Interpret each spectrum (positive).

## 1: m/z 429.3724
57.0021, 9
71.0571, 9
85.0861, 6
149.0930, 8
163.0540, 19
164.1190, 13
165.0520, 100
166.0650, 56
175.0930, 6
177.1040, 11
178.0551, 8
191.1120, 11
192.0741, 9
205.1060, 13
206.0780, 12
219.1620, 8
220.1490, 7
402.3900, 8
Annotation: The ion is C29H49O2+. A better scan would help confirm this. Much of the strong signal is not assigned to this ion. RT = 1379 s

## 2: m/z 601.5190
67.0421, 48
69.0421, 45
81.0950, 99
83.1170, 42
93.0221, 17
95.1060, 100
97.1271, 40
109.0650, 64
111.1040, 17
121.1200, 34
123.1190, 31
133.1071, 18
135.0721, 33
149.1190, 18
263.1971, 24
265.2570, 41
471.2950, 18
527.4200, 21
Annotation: Ion formula probably C39H69O4+. RT = 1379 s

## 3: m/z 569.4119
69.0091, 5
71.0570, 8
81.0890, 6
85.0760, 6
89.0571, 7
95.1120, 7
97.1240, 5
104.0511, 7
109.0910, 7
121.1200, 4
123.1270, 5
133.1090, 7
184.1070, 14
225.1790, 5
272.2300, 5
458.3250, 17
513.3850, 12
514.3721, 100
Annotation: Ion formula probably C36H58O3P+. A better scan would help confirm this. Estimated probability 0.70. RT = 1379 s.
Possible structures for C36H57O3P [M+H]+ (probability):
CCCCC(CC)COp1oc2c(C(C)(C)C)cc(C(C)(C)C)cc2c2cc(C(C)(C)C)cc(C(C)(C)C)c2o1 (17%)
CCCCC(CC)COp1oc2c(C(C)(C)C)cc(CC(C)C)cc2c2cc(CC(C)C)cc(C(C)(C)C)c2o1 (3%)
none of these (80%)

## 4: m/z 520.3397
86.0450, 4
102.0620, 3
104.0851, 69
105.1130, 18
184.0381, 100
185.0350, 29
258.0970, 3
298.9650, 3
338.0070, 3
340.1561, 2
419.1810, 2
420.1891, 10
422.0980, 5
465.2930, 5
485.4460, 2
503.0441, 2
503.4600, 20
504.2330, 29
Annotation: Ion formula probably C26H51NO7P+. Much of the strong signal is not assigned to this ion. RT = 1379 s

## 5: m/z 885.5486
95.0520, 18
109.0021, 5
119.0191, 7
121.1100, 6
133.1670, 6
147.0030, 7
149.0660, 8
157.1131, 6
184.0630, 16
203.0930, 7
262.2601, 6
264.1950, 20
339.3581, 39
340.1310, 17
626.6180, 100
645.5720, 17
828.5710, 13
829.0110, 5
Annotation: Ion formula probably C47H82O13P+. A better scan would help confirm this. Much of the strong signal is not assigned to this ion. RT = 1379 s

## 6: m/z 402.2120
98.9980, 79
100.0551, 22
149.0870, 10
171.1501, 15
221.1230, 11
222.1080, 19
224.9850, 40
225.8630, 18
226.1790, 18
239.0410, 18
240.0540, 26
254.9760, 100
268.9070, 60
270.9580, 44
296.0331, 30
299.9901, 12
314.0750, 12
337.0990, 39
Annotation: Reads as siloxane background ion. A better scan would help confirm this. Estimated probability 0.93. RT = 1380 s

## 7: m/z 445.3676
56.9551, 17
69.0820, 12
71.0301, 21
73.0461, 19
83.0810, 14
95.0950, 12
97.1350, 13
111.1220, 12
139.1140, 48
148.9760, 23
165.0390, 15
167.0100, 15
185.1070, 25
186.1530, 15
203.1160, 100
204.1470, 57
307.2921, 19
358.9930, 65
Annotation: Reads as siloxane background ion. A better scan would help confirm this. Estimated probability 0.93. RT = 1380 s

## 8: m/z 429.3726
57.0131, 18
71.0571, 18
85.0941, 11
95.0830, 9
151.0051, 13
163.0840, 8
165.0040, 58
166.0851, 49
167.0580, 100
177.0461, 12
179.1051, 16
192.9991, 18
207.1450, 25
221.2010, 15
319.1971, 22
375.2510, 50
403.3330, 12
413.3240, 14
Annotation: The ion is C29H49O2+. A better scan would help confirm this. Much of the strong signal is not assigned to this ion. RT = 1380 s

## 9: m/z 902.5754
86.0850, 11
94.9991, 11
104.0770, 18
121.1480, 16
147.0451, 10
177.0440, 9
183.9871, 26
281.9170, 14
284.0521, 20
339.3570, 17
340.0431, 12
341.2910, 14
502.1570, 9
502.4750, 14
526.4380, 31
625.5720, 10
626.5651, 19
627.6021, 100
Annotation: Ion formula probably C47H85NO13P+. RT = 1380 s

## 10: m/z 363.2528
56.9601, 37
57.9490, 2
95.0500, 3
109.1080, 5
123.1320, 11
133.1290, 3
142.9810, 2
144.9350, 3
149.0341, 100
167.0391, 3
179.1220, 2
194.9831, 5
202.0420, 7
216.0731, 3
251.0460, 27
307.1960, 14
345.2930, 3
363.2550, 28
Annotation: The ion is C22H35O4+. A better scan would help confirm this. Much of the strong signal is not assigned to this ion. RT = 1381 s

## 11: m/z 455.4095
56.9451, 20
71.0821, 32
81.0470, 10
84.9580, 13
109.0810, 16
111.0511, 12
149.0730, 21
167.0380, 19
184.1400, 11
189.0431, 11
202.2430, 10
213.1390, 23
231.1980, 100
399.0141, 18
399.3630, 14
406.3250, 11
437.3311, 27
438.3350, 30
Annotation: Ion formula probably C28H55O4+. Much of the strong signal is not assigned to this ion. RT = 1381 s

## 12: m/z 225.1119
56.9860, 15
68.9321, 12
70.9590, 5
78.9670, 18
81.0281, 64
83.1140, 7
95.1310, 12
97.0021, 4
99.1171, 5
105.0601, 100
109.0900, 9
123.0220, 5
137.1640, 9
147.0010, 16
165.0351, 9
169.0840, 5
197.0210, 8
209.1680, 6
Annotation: The ion is C12H17O4+. A better scan would help confirm this. RT = 1381 s

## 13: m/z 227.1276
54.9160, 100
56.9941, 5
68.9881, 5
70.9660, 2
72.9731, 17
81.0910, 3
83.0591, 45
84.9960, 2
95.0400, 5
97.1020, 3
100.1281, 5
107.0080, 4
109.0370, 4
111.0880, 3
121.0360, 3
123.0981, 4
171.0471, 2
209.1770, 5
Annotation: The ion is C12H19O4+. A better scan would help confirm this. Much of the strong signal is not assigned to this ion. RT = 1381 s

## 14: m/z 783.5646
86.1150, 6
124.9840, 2
184.0300, 100
185.0190, 36 C6H5N2O5+
186.0871, 26
187.0621, 4
Annotation: Tentatively the lipid PE 38:5 (C43H76NO8P, [M+NH4]+). Estimated probability 0.55. RT = 1381 s

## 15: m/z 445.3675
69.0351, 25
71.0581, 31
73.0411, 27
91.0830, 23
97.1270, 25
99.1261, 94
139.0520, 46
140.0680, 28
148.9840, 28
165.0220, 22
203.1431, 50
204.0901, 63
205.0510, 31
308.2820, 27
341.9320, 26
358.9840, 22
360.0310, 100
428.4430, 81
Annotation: Reads as siloxane background ion. A better scan would help confirm this. Estimated probability 0.93. RT = 1382 s

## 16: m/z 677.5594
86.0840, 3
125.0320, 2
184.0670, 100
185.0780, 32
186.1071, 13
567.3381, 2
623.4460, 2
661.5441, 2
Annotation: The ion is C37H78N2O6P+. A better scan would help confirm this. Much of the strong signal is not assigned to this ion. RT = 1382 s

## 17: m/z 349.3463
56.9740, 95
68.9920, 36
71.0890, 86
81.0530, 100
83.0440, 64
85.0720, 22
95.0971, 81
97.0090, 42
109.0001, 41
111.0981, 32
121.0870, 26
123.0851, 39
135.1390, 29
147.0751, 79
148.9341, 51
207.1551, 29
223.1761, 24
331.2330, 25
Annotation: The ion is C24H45O+. A better scan would help confirm this. Much of the strong signal is not assigned to this ion. RT = 1382 s

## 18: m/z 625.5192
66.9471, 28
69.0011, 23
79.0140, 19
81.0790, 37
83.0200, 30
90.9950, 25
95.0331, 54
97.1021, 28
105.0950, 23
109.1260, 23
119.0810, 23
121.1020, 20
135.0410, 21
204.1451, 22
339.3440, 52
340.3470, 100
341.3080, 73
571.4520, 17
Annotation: The ion is C41H69O4+. A better scan would help confirm this. Much of the strong signal is not assigned to this ion. RT = 1382 s

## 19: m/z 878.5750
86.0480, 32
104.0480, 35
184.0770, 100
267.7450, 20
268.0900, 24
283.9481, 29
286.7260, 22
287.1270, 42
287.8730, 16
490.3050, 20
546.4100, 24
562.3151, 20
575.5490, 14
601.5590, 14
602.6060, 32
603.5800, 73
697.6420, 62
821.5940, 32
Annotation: The ion is C45H85NO13P+. A better scan would help confirm this. RT = 1382 s

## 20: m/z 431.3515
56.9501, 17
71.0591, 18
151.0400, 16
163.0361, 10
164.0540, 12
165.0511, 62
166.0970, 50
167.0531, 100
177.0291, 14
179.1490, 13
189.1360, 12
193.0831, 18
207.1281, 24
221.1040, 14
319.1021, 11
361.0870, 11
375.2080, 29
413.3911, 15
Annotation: Ion formula probably C28H47O3+. A better scan would help confirm this. Much of the strong signal is not assigned to this ion. RT = 1382 s

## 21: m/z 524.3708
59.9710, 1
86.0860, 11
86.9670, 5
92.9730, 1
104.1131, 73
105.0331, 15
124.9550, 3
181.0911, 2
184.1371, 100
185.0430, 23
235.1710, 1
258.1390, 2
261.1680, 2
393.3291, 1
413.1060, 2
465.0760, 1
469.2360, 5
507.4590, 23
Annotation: The ion is C26H55NO7P+. A better scan would help confirm this. RT = 1382 s

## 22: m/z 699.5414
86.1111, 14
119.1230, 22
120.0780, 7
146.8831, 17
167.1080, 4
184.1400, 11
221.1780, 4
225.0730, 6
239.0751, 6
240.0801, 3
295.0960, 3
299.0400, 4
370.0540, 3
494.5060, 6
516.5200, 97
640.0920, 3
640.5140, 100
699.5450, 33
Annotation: Ion formula probably C37H77N2NaO6P+. Another ion of the same compound would help confirm this. RT = 1382 s

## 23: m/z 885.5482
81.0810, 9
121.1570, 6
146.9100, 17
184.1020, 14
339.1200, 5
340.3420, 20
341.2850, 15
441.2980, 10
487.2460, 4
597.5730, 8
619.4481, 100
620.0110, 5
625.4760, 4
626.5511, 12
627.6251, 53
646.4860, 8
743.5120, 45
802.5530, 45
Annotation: Ion formula probably C47H82O13P+. A better scan would help confirm this. RT = 1383 s

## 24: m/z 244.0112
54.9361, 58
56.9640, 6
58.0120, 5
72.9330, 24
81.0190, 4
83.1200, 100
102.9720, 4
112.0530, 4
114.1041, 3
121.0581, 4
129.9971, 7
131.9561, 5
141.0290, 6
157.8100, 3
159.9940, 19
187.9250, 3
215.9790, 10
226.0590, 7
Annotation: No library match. No confident formula. Neutral losses: C2H4 to 215.9790. RT = 1383 s

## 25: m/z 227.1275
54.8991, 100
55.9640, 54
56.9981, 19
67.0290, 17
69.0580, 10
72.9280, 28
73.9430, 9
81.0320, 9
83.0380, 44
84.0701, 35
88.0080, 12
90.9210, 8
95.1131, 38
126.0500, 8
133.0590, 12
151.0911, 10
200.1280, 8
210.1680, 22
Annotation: The ion is C12H19O4+. A better scan would help confirm this. Much of the strong signal is not assigned to this ion. RT = 1383 s

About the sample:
Organism or sample type: Homo sapiens
MS platform: Orbitrap Eclipse
Sample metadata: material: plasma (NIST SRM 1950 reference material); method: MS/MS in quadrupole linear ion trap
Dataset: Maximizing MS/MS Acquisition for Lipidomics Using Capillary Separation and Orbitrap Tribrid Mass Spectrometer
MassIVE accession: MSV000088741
